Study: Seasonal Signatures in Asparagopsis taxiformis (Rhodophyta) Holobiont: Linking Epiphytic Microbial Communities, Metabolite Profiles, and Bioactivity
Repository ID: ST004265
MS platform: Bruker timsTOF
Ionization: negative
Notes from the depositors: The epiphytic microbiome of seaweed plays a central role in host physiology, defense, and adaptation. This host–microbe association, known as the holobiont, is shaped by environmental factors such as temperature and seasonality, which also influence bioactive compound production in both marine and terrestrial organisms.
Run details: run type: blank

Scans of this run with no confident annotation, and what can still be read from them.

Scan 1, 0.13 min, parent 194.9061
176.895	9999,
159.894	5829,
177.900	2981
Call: Reads as inorganic or metal-containing ion.

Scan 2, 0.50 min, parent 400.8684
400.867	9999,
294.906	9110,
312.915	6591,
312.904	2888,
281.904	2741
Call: Reads as inorganic or metal-containing ion.

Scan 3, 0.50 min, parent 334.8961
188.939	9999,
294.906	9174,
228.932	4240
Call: Reads as inorganic or metal-containing ion.

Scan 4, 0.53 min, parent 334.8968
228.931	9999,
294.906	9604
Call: Reads as inorganic or metal-containing ion. This scan alone may not settle the call.

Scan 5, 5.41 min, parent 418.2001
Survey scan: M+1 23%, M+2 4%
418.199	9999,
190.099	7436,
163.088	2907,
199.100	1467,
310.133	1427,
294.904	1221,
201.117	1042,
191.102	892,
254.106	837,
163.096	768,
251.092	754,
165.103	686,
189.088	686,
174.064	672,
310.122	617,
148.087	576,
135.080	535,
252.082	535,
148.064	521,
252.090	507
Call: Likely formula C22H25N7O2 ([M-H]-, ion C22H24N7O2-).
Peak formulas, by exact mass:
- 163.088 = C9H11N2O-
- 165.103 = C9H13N2O-
- 190.099 = C10H12N3O-
- 199.100 = C13H13NO-•
- 201.117 = C13H15NO-•
- 251.092 = C12H9N7-•
- 252.090 = C13H10N5O- (C9H14N2O lost)
- 254.106 = C15H14N2O2-•
- 418.199 = C22H24N7O2- precursor

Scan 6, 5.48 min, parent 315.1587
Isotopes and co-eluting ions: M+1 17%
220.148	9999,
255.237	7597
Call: Composition C17H24NaO4-; not identified further. Another ion of the same compound would help confirm this.

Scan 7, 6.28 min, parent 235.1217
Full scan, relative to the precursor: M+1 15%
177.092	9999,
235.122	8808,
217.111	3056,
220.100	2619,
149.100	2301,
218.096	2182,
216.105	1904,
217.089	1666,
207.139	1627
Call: Mass differences fit NH3 to 218.096, H2O to 217.111.

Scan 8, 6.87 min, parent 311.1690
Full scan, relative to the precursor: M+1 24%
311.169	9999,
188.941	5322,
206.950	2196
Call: Composition C17H27O3S-; not identified further. This scan alone may not settle the call.

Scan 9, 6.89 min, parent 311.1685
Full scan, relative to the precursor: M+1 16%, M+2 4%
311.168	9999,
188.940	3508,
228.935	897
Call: Composition C17H27O3S-; not identified further. This scan alone may not settle the call.

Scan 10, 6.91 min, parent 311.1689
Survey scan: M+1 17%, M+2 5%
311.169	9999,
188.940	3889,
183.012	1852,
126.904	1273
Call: Likely formula C17H28O3S ([M-H]-, ion C17H27O3S-).

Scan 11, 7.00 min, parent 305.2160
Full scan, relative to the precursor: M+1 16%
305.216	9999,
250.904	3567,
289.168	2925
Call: Ion formula probably C16H33O3S-. Another ion of the same compound would help confirm this.

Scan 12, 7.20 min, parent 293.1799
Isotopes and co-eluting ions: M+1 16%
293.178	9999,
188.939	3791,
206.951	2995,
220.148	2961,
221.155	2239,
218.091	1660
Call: Composition C14H29O4S-; not identified further. This scan alone may not settle the call.

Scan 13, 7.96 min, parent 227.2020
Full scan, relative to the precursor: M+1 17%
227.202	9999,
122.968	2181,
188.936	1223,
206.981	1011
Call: Composition C14H27O2-; not identified further.

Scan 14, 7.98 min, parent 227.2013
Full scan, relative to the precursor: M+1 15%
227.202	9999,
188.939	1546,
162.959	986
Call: Ion formula probably C14H27O2-.

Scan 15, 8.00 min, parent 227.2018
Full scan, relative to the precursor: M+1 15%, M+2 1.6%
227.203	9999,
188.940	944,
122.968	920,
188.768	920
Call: Ion formula probably C14H27O2-.

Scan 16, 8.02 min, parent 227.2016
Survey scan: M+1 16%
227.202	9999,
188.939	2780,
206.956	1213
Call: Ion formula probably C14H27O2-.
